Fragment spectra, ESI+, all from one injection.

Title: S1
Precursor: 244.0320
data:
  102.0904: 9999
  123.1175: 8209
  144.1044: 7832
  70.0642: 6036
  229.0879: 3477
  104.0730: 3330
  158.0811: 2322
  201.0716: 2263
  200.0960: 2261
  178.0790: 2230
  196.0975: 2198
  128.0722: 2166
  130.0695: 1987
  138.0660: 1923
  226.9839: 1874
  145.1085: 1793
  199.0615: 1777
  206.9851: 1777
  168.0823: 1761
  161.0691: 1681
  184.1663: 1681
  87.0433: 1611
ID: No formula scored well. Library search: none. RT 18 s.

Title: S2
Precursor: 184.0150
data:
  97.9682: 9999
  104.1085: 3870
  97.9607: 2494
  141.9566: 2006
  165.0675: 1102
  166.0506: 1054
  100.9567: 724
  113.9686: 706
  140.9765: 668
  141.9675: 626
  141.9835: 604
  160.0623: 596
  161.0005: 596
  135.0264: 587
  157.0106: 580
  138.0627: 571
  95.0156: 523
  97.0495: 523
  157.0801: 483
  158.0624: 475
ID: Reads as inorganic or metal-containing ion. A better scan would help confirm this. RT 19 s.

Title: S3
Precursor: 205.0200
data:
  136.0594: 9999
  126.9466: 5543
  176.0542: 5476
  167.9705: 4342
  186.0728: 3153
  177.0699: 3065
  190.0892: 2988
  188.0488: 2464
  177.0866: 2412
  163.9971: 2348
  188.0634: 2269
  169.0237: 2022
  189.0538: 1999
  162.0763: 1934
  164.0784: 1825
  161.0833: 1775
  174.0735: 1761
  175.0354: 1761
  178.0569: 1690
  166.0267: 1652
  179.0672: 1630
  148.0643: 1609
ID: No formula scored well. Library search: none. RT 19 s.

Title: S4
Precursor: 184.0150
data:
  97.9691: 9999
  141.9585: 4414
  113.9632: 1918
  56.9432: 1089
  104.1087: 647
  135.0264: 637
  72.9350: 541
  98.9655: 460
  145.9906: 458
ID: Reads as inorganic or metal-containing ion. RT 20 s.

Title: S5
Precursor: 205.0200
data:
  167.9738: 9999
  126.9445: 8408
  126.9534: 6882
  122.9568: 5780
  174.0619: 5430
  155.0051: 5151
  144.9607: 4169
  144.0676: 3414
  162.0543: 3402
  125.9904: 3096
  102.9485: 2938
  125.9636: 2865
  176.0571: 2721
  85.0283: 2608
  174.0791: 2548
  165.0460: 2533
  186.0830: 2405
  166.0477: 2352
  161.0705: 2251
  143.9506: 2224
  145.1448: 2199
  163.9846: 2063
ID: Low-mass fragments fit 85.0283 C4H5O2+. No formula scored well. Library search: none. RT 20 s.

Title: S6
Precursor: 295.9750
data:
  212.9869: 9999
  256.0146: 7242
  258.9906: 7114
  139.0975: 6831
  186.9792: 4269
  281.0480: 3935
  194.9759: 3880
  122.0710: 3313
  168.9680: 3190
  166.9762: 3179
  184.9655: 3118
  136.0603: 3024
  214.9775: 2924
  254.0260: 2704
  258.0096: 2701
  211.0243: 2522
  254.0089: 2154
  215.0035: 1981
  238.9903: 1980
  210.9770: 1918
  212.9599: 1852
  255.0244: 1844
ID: No formula scored well. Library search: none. RT 20 s.

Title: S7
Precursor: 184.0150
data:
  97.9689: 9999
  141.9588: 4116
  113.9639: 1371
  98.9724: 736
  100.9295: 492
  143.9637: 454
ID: Reads as inorganic or metal-containing ion. RT 20 s.

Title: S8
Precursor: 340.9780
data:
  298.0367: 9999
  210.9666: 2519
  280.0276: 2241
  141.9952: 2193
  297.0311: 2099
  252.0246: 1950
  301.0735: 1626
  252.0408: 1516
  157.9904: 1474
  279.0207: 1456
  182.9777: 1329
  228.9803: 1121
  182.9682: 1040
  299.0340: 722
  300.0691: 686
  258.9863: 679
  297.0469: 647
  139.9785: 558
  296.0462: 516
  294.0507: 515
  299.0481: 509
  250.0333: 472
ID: Tentative composition C12H6N4NaO3S2+. Some main peaks are unassigned, so the spectrum may be mixed. RT 25 s.

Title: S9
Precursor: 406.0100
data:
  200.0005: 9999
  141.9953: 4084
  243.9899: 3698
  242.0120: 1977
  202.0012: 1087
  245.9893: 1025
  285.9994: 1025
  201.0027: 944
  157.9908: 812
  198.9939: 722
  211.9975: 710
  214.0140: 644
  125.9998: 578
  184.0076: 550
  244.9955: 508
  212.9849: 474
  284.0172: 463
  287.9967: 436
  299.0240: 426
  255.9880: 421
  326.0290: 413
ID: No formula scored well. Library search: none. RT 28 s.

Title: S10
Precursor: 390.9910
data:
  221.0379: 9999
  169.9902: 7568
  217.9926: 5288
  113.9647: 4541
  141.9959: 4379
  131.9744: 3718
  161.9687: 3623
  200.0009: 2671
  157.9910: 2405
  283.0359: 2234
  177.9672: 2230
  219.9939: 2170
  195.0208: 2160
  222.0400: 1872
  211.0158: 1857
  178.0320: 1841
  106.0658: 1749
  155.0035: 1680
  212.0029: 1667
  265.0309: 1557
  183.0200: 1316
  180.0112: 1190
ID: Likely iron adduct ion: FeC11H15N2O8S+. RT 28 s.

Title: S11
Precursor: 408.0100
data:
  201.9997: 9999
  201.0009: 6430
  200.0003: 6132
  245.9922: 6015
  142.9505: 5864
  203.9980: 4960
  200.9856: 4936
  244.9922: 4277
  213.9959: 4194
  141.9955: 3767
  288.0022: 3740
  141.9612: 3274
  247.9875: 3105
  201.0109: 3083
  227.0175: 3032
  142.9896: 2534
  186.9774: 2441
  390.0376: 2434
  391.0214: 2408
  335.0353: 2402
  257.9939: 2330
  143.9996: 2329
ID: Candidate ion formulas, none certain: C16H8F2N3O6S+ (score 0.12, explains 86%). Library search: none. RT 28 s.

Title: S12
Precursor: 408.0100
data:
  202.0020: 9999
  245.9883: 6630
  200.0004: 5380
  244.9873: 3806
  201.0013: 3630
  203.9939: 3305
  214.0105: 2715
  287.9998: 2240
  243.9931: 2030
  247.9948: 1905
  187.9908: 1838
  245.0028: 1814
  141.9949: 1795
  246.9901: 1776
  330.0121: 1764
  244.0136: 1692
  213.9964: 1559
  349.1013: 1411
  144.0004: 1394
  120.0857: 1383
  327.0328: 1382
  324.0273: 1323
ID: Candidate ion formulas, none certain: C16H8F2N3O6S+ (score 0.11, explains 93%). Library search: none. RT 30 s.

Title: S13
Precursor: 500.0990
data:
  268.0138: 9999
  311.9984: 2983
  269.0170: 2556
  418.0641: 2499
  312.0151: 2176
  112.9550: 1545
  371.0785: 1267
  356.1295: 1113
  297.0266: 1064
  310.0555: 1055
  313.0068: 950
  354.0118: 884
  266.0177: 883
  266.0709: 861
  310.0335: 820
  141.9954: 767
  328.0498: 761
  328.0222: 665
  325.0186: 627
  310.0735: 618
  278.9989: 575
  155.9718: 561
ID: Candidate ion formulas, none certain: C19H22N3O11S+ (score 0.24, explains 95%). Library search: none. RT 31 s.

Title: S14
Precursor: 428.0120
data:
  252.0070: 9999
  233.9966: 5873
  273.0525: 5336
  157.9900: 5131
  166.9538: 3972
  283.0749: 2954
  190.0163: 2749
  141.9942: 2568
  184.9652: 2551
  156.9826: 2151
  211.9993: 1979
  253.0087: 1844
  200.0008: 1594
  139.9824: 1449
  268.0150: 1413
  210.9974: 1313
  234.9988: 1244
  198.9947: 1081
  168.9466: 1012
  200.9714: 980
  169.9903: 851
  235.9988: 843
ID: Likely iron adduct ion: FeC15H18NO8S+. RT 32 s.

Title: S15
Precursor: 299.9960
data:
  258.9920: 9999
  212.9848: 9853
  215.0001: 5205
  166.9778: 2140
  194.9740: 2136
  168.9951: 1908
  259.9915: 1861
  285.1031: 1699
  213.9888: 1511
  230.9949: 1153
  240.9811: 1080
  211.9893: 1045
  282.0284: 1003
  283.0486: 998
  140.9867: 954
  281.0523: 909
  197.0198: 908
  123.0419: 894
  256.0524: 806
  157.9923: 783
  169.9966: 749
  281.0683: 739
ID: No formula scored well. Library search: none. RT 34 s.

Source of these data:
Organism: Lecanicillium psalliotae
MS platform: Xevo TQ MS
Medium: oats
Strain: H35
Dataset: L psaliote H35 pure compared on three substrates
Tags: Hyperparasite fungi
Accession: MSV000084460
